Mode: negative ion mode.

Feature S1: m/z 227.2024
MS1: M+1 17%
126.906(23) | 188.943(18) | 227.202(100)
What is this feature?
Best ion formula, uncertain: C14H27O2-. RT 478 s.

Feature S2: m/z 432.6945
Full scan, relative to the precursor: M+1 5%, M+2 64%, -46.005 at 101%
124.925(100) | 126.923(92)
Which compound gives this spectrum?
Reads as inorganic or metal-containing ion. This scan alone may not settle the call. RT 398 s.

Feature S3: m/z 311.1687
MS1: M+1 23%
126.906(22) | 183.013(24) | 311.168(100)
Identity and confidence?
Likely formula C17H28O3S ([M-H]-, ion C17H27O3S-). Class: Benzene and substituted derivatives. RT 413 s.
Ranked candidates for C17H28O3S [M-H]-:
22% C11-LAS, CCCCCCC(CCCC)c1ccc(S(=O)(=O)O)cc1
78% not listed

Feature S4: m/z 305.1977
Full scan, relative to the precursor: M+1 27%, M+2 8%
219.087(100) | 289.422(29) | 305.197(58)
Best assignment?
Best ion formula, uncertain: C15H29O6-. This scan alone may not settle the call. RT 483 s.

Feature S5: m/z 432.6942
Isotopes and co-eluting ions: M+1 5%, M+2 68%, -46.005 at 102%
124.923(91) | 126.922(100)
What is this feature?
Reads as inorganic or metal-containing ion. This scan alone may not settle the call. RT 394 s.

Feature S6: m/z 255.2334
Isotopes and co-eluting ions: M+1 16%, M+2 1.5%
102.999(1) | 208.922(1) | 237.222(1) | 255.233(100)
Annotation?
Best ion formula, uncertain: C16H31O2-. RT 538 s.

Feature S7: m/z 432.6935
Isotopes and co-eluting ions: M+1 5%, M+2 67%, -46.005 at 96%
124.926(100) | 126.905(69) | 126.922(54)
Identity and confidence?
Reads as inorganic or metal-containing ion. This scan alone may not settle the call. RT 399 s.

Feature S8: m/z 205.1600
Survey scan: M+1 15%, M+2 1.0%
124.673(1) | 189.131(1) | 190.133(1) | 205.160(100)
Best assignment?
The ion is C14H21O-. This scan alone may not settle the call. RT 497 s.

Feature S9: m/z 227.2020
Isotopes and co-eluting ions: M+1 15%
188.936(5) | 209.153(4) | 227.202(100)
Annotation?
The ion is C14H27O2-. This scan alone may not settle the call. RT 484 s.

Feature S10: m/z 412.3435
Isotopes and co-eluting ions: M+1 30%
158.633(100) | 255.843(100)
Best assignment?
The ion is C24H46NO4-. Another ion of the same compound would help confirm this. Much of the strong signal is not assigned to this ion. RT 526 s.

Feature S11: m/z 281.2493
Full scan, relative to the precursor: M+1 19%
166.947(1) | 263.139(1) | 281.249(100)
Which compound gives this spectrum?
The ion is C18H33O2-. This scan alone may not settle the call. RT 550 s.

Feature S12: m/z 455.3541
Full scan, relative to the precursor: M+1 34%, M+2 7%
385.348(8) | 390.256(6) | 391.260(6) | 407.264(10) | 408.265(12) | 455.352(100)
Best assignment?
Best ion formula, uncertain: C30H47O3-. RT 535 s.

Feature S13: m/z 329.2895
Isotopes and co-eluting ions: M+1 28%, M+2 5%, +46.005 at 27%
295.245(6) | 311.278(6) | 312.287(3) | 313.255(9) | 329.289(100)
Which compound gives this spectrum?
Best ion formula, uncertain: C20H41OS-. This scan alone may not settle the call. RT 539 s.

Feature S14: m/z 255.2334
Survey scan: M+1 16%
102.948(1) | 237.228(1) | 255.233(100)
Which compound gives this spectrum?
The ion is C16H31O2-. This scan alone may not settle the call. RT 536 s.

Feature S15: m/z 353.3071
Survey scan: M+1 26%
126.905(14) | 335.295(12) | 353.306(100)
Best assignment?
The ion is C22H41O3-. RT 512 s.

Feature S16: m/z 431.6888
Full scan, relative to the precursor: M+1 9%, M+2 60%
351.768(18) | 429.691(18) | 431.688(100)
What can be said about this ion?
Reads as inorganic or metal-containing ion. This scan alone may not settle the call. RT 508 s.

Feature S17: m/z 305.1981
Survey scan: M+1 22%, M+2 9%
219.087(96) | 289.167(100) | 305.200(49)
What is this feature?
Best ion formula, uncertain: C15H29O6-. This scan alone may not settle the call. RT 482 s.

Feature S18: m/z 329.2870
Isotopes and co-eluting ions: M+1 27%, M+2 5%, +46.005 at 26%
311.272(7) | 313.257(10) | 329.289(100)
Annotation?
Best ion formula, uncertain: C20H41OS-. This scan alone may not settle the call. RT 541 s.

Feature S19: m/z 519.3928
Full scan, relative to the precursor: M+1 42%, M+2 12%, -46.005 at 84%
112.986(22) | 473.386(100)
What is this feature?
Best ion formula, uncertain: C28H55O8-. RT 547 s.

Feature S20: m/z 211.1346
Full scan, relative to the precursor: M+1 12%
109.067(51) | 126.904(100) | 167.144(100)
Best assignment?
Likely formula C12H20O3 ([M-H]-, ion C12H19O3-). RT 406 s.

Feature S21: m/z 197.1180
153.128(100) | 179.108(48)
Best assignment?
Likely formula C11H18O3 ([M-H]-, ion C11H17O3-). RT 378 s.

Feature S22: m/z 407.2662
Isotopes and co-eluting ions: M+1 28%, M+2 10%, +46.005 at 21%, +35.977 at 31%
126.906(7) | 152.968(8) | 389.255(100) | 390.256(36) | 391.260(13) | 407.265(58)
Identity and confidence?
The ion is C20H39O8-. This scan alone may not settle the call. RT 546 s.

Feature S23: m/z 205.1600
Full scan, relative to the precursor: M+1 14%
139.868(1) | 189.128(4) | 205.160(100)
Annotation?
Likely formula C14H22O ([M-H]-, ion C14H21O-). This scan alone may not settle the call. RT 498 s.
Ranked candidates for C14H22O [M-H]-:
26% 2,6-Di-tert-butylphenol, CC(C)(C)c1cccc(C(C)(C)C)c1O
8% 2,4-di-tert-Butylphenol, CC(C)(C)c1ccc(O)c(C(C)(C)C)c1
5% 2,5-Di-tert-butylphenol, CC(C)(C)c1ccc(C(C)(C)C)c(O)c1
61% not listed

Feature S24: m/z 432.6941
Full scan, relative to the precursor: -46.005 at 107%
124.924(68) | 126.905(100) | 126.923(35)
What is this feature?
Reads as inorganic or metal-containing ion. This scan alone may not settle the call. RT 393 s.

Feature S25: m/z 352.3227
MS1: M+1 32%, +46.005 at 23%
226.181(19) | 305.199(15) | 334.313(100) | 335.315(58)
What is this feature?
Likely formula C22H43NO2 ([M-H]-, ion C22H42NO2-). RT 526 s.

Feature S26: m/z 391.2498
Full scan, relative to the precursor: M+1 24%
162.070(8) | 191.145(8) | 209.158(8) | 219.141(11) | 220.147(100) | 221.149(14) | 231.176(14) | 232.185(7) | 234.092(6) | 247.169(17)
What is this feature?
Best ion formula, uncertain: C23H35O5-. RT 474 s.

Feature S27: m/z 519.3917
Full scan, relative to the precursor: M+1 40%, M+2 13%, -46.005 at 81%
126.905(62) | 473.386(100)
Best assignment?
Best ion formula, uncertain: C28H55O8-. RT 549 s.

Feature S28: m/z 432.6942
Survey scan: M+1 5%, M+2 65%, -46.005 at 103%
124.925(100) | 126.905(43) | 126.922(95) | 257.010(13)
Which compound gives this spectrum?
Reads as inorganic or metal-containing ion. This scan alone may not settle the call. RT 396 s.

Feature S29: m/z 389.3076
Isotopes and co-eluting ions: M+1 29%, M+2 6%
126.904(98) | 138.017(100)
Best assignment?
Best ion formula, uncertain: C25H41O3-. This scan alone may not settle the call. Much of the strong signal is not assigned to this ion. RT 541 s.

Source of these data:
Source: Asparagopsis taxiformis
Instrument: Bruker timsTOF
Time: Winter
Sampling year: 2023
Material: gametophyte thalli
Run details: chromatography: Reversed phase; Phenomenex Kinetex C18 (50 x 2.1mm,1.7um); site: Bat galim; sample source: sample
Data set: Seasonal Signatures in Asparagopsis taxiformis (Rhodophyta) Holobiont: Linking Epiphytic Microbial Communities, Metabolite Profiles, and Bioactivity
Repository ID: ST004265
